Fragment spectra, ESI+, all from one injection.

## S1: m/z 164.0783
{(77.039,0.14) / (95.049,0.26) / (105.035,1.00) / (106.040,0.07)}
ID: Ion formula C10H11O2+; adduct and structure open. What was isolated is the M+1 isotope of that ion. Retention 4.5 min.

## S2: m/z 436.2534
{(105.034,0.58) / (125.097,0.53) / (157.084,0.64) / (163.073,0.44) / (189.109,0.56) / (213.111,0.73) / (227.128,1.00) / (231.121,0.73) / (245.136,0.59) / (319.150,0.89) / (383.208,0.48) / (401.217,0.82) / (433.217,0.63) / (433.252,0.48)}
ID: Best ion formula, uncertain: C20H38NO9+. Retention 4.7 min.
Peak assignments: 105.034 C7H5O+ | 125.097 C8H13O+ | 157.084 C8H13O3+ | 213.111 C11H17O4+ | 227.128 C12H19O4+ | 231.121 C11H19O5+ | 245.136 C12H21O5+ | 383.208 C20H31O7+ | 401.217 C20H33O8+

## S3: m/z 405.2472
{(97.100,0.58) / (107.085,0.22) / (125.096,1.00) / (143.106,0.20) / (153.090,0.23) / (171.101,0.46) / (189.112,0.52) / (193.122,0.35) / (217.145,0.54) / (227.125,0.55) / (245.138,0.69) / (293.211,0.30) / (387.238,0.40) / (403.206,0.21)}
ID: Best ion formula, uncertain: C20H37O8+. Retention 4.7 min.
Peak assignments: 97.100 C7H13+ | 107.085 C8H11+ | 125.096 C8H13O+ | 143.106 C8H15O2+ | 153.090 C9H13O2+ | 171.101 C9H15O3+ | 189.112 C9H17O4+ | 193.122 C12H17O2+ | 217.145 C11H21O4+ | 245.138 C12H21O5+ | 293.211 C18H29O3+ | 387.238 C20H35O7+

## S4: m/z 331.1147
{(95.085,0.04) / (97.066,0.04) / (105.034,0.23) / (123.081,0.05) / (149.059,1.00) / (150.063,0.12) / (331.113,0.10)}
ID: C16H20NaO6+; most likely C16H20O6 as [M+Na]+. No structure assigned. Retention 4.8 min.
Peak assignments: 97.066 C6H9O+ | 105.034 C7H5O+ | 123.081 C8H11O+ | 331.113 C16H20NaO6+ precursor
Ranked candidates for C16H20O6 [M+Na]+: 9% 2-[2-(2-prop-2-enoyloxyethoxy)ethoxy]ethyl benzoate, C=CC(=O)OCCOCCOCCOC(=O)c1ccccc1 | 8% CCOC(=O)CC1(C2(c3ccccc3)OCCO2)OCCO1 | 83% none of these

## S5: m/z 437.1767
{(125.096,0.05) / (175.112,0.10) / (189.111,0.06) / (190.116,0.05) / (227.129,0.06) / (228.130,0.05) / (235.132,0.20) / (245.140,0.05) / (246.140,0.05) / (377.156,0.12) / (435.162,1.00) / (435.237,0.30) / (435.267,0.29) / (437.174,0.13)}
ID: C20H30NaO9+; most likely C20H30O9 as [M+Na]+. No structure assigned. Retention 4.8 min.

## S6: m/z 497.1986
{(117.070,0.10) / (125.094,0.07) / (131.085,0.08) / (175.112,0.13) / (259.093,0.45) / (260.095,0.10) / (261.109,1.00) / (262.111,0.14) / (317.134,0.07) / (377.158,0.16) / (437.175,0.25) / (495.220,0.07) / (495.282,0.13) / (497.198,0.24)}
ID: Best ion formula, uncertain: C22H34NaO11+. A better scan would help confirm this. Retention 4.8 min.
Peak assignments: 125.094 C6H14NaO+ | 259.093 C13H16NaO4+ | 261.109 C13H18NaO4+ | 317.134 C16H22NaO5+ | 437.175 C20H30NaO9+ | 497.198 C22H34NaO11+ precursor

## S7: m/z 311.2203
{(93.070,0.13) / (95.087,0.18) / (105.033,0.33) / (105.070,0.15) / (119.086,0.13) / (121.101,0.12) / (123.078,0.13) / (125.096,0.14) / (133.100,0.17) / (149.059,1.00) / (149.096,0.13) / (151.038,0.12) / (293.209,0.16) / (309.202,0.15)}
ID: Best ion formula, uncertain: C18H31O4+. Retention 4.9 min.
Peak assignments: 93.070 C7H9+ | 95.087 C7H11+ | 105.033 C7H5O+ | 105.070 C8H9+ | 119.086 C9H11+ | 121.101 C9H13+ | 125.096 C8H13O+ | 133.100 C10H13+ | 149.059 C9H9O2+ | 149.096 C10H13O+ | 151.038 C8H7O3+ | 293.209 C18H29O3+

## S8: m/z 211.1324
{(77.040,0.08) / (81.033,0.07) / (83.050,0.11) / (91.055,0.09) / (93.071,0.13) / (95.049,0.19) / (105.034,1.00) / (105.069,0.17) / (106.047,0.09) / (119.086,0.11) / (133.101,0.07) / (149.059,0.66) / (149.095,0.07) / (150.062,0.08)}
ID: C12H19O3+; most likely C12H18O3 as [M+H]+. No structure assigned. Retention 5.0 min.
Peak assignments: 77.040 C6H5+ | 81.033 C5H5O+ | 83.050 C5H7O+ | 91.055 C7H7+ | 93.071 C7H9+ | 95.049 C6H7O+ | 105.034 C7H5O+ | 105.069 C8H9+ | 119.086 C9H11+ | 133.101 C10H13+ | 149.059 C9H9O2+ | 149.095 C10H13O+

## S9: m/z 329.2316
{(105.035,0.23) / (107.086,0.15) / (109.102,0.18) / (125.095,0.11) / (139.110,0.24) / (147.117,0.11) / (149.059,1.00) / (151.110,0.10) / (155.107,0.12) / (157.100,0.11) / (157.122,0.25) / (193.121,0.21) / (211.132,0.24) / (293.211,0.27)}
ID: A weak lead: FA 18:2;O3, C18H32O5, [M+H]+. Retention 5.0 min.
Peak assignments: 105.035 C7H5O+ | 107.086 C8H11+ | 109.102 C8H13+ | 125.095 C8H13O+ | 139.110 C9H15O+ | 147.117 C11H15+ | 149.059 C9H9O2+ | 155.107 C9H15O2+ | 157.100 C12H13+ | 157.122 C9H17O2+ | 211.132 C12H19O3+ | 293.211 C18H29O3+

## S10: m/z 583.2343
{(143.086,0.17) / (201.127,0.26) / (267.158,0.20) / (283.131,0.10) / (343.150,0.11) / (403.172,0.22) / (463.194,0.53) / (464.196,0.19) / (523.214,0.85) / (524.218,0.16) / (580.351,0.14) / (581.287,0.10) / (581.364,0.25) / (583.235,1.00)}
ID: Best ion formula, uncertain: C26H40NaO13+. Retention 5.0 min.
Peak assignments: 143.086 C11H11+ | 343.150 C18H24NaO5+ | 403.172 C20H28NaO7+ | 523.214 C24H36NaO11+ | 583.235 C26H40NaO13+ precursor

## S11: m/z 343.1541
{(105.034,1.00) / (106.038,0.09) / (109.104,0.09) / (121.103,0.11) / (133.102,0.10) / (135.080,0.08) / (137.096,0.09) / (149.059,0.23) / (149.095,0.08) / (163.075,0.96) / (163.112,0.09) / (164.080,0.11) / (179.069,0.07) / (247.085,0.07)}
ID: Likely Di(propylene glycol) dibenzoate, CC(COCC(C)OC(=O)c1ccccc1)OC(=O)c1ccccc1 or a close isomer (C20H22O5, [M+H]+). Retention 5.0 min.
Peak assignments: 105.034 C7H5O+ | 133.102 C10H13+ | 135.080 C9H11O+ | 137.096 C9H13O+ | 149.059 C9H9O2+ | 149.095 C10H13O+ | 163.075 C10H11O2+ | 163.112 C11H15O+ | 179.069 C10H11O3+
Ranked candidates for C20H22O5 [M+H]+: 35% Di(propylene glycol) dibenzoate, CC(COCC(C)OC(=O)c1ccccc1)OC(=O)c1ccccc1 | 19% 2-(2-benzoyloxypropoxy)propyl benzoate, CC(COC(=O)c1ccccc1)OCC(C)OC(=O)c1ccccc1 | 16% 3-(3-benzoyloxypropoxy)propyl benzoate, O=C(OCCCOCCCOC(=O)c1ccccc1)c1ccccc1 | 3% 2-(1-benzoyloxypropan-2-yloxy)propyl benzoate, CC(COC(=O)c1ccccc1)OC(C)COC(=O)c1ccccc1 | 27% none of these

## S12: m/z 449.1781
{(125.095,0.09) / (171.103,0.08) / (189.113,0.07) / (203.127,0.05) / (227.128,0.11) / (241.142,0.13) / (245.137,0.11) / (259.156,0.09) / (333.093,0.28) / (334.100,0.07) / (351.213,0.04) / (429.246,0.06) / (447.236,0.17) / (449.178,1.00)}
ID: Best ion formula, uncertain: C21H30NaO9+. Retention 5.1 min.
Peak assignments: 171.103 C9H15O3+ | 189.113 C9H17O4+ | 203.127 C10H19O4+ | 259.156 C13H23O5+ | 333.093 C15H18NaO7+ | 449.178 C21H30NaO9+ precursor

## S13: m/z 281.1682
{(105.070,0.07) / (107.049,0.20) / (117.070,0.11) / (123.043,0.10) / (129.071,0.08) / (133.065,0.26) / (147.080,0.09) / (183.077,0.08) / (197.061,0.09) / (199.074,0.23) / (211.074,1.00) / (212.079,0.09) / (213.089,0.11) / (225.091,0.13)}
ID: Best ion formula, uncertain: C18H21N2O+. A better scan would help confirm this. Much of the strong signal is not assigned to this ion. Retention 5.1 min.

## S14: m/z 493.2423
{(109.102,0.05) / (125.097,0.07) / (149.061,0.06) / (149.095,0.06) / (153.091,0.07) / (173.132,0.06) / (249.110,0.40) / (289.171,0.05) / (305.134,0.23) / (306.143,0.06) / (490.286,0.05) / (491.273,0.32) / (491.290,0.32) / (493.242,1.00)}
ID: Best ion formula, uncertain: C24H38NaO9+. A better scan would help confirm this. Retention 5.2 min.
Peak assignments: 109.102 C8H13+ | 125.097 C8H13O+ | 149.061 C9H9O2+ | 153.091 C9H13O2+ | 305.134 C15H22NaO5+ | 493.242 C24H38NaO9+ precursor

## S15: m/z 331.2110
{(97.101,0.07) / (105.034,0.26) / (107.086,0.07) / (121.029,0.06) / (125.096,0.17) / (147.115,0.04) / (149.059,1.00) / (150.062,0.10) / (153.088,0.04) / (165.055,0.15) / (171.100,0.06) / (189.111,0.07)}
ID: Best ion formula, uncertain: C13H27N6O4+. The call may need more than this one scan. Retention 5.3 min.
Peak assignments: 97.101 C7H13+ | 105.034 C7H5O+ | 107.086 C8H11+ | 121.029 C7H5O2+ | 125.096 C8H13O+ | 165.055 C9H9O3+

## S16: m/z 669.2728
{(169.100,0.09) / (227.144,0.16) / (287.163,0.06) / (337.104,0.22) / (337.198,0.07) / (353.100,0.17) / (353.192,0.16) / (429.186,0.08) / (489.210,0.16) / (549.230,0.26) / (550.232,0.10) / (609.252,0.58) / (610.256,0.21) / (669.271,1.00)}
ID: Best ion formula, uncertain: C30H46NaO15+. Retention 5.3 min.
Peak assignments: 227.144 C16H19O+ | 429.186 C22H30NaO7+ | 489.210 C24H34NaO9+ | 609.252 C28H42NaO13+ | 669.271 C30H46NaO15+ precursor

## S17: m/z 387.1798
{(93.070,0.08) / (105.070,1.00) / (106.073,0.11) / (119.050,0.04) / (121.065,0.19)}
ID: [M+H]+ of C22H26O6; best candidate, uncertain: Cc1ccc(C2OC3COC(c4ccc(C)cc4)OC3C(C(O)CO)O2)cc1. Retention 5.3 min.
Peak assignments: 93.070 C7H9+ | 105.070 C8H9+ | 119.050 C8H7O+ | 121.065 C8H9O+
Ranked candidates for C22H26O6 [M+H]+: 51% Cc1ccc(C2OC3COC(c4ccc(C)cc4)OC3C(C(O)CO)O2)cc1 | 5% Cc1ccc(C2OCC(C3OC(c4ccc(C)cc4)OC3C(O)CO)O2)cc1 | 4% Cc1ccc(C2OCC(C(O)C(O)C3COC(c4ccc(C)cc4)O3)O2)cc1 | 40% none of these

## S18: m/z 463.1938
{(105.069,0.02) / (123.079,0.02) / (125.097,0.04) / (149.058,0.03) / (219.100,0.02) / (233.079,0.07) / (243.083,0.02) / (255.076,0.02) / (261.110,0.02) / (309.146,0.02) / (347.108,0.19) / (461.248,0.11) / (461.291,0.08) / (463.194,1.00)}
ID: Best ion formula, uncertain: C22H32NaO9+. A better scan would help confirm this. Retention 5.4 min.
Peak assignments: 125.097 C8H13O+ | 149.058 C7H10NaO2+ | 347.108 C16H20NaO7+ | 463.194 C22H32NaO9+ precursor

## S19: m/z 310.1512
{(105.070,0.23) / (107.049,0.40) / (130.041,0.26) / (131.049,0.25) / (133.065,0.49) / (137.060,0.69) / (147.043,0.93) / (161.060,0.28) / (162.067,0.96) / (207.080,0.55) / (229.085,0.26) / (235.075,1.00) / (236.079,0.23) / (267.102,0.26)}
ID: Best ion formula, uncertain: C20H21O3+. What was isolated is the M+1 isotope of that ion. Retention 5.4 min.

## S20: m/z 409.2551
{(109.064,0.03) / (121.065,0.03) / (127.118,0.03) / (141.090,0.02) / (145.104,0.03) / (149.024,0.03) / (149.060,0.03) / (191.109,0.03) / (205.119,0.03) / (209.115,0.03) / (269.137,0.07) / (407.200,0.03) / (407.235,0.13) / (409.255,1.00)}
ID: Best ion formula, uncertain: C23H37O6+. A better scan would help confirm this. Retention 5.4 min.
Peak assignments: 109.064 C7H9O+ | 121.065 C8H9O+ | 141.090 C8H13O2+ | 149.024 C8H5O3+ | 149.060 C9H9O2+ | 191.109 C12H15O2+ | 209.115 C12H17O3+ | 269.137 C14H21O5+ | 409.255 C23H37O6+ precursor

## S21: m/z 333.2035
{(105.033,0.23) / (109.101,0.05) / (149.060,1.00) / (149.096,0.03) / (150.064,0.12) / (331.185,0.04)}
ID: Best ion formula, uncertain: C20H29O4+. A better scan would help confirm this. Retention 5.5 min.
Peak assignments: 105.033 C7H5O+ | 109.101 C8H13+ | 149.060 C9H9O2+

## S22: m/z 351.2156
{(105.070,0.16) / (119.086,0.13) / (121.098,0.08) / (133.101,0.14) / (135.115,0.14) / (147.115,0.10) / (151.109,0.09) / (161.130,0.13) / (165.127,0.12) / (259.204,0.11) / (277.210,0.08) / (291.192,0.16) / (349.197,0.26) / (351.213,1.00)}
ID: C20H31O5+; most likely C20H30O5 as [M+H]+. No structure assigned. Retention 5.5 min.
Peak assignments: 105.070 C8H9+ | 119.086 C9H11+ | 133.101 C10H13+ | 135.115 C10H15+ | 147.115 C11H15+ | 165.127 C11H17O+ | 259.204 C18H27O+ | 351.213 C20H31O5+ precursor

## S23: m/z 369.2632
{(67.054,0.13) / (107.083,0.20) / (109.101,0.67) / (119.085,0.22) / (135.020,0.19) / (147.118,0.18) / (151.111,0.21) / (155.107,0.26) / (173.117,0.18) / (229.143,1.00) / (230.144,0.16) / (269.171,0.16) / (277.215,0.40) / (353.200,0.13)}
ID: C21H37O5+; most likely C21H36O5 as [M+H]+. No structure assigned. Retention 5.5 min.
Peak assignments: 67.054 C5H7+ | 109.101 C8H13+ | 119.085 C9H11+ | 147.118 C11H15+ | 151.111 C10H15O+ | 155.107 C9H15O2+ | 173.117 C9H17O3+ | 229.143 C12H21O4+ | 277.215 C18H29O2+

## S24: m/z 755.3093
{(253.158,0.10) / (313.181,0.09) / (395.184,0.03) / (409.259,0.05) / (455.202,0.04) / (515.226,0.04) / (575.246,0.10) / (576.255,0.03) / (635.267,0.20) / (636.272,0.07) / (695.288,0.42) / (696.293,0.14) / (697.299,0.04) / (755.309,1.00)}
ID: Best ion formula, uncertain: C34H52NaO17+. Retention 5.5 min.
Peak assignments: 455.202 C24H32NaO7+ | 575.246 C28H40NaO11+ | 695.288 C32H48NaO15+ | 755.309 C34H52NaO17+ precursor

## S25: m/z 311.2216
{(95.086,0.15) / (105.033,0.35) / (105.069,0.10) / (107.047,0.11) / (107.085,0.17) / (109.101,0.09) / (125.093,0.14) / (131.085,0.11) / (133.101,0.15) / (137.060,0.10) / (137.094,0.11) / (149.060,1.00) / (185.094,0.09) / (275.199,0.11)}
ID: Best ion formula, uncertain: C18H31O4+. Retention 5.6 min.
Peak assignments: 95.086 C7H11+ | 105.033 C7H5O+ | 105.069 C8H9+ | 107.085 C8H11+ | 109.101 C8H13+ | 131.085 C10H11+ | 133.101 C10H13+ | 137.060 C8H9O2+ | 149.060 C9H9O2+ | 275.199 C18H27O2+

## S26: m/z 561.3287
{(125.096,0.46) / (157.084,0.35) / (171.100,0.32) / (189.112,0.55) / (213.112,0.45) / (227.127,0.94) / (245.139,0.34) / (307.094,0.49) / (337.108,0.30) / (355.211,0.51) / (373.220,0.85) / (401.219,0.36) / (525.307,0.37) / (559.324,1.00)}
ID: Best ion formula, uncertain: C28H49O11+. A better scan would help confirm this. Retention 5.6 min.
Peak assignments: 125.096 C8H13O+ | 189.112 C9H17O4+ | 213.112 C11H17O4+ | 227.127 C12H19O4+ | 245.139 C12H21O5+ | 307.094 C19H15O4+ | 355.211 C19H31O6+ | 373.220 C19H33O7+ | 401.219 C20H33O8+ | 525.307 C28H45O9+

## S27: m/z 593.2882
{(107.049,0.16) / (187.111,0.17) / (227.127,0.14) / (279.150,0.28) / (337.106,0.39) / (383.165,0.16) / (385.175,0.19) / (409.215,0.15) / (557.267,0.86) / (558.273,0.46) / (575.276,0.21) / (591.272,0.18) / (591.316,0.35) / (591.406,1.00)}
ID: Best ion formula, uncertain: C29H46NaO11+. This ion alone may not settle the call. Retention 5.6 min.

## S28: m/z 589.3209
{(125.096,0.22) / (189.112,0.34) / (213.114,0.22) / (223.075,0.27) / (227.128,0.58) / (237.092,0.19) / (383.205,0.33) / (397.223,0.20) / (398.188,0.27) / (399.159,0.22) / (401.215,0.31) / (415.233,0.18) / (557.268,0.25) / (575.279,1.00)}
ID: Ion formula C29H49O12+; adduct and structure open. Likely class: Glycerolipids. A better scan would help confirm this. Retention 5.7 min.
Peak assignments: 125.096 C8H13O+ | 189.112 C9H17O4+ | 213.114 C11H17O4+ | 223.075 C15H11O2+ | 227.128 C12H19O4+ | 237.092 C16H13O2+ | 383.205 C20H31O7+ | 397.223 C21H33O7+ | 401.215 C20H33O8+ | 415.233 C21H35O8+

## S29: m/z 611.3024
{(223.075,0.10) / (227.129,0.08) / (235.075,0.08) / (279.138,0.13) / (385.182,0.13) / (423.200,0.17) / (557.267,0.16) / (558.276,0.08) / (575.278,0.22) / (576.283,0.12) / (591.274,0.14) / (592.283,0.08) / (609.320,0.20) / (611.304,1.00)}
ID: Best ion formula, uncertain: C29H48NaO12+. Retention 5.7 min.
Peak assignments: 227.129 C12H19O4+ | 611.304 C29H48NaO12+ precursor

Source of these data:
Organism: Homo sapiens
Acquired on: maXis
Preparation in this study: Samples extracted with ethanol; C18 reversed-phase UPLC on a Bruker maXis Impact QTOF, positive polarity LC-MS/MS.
Material: skin swab
Clinical group: healthy late preterm infant
Method: C18 RP-UPLC maXis Impact positive mode
Keywords: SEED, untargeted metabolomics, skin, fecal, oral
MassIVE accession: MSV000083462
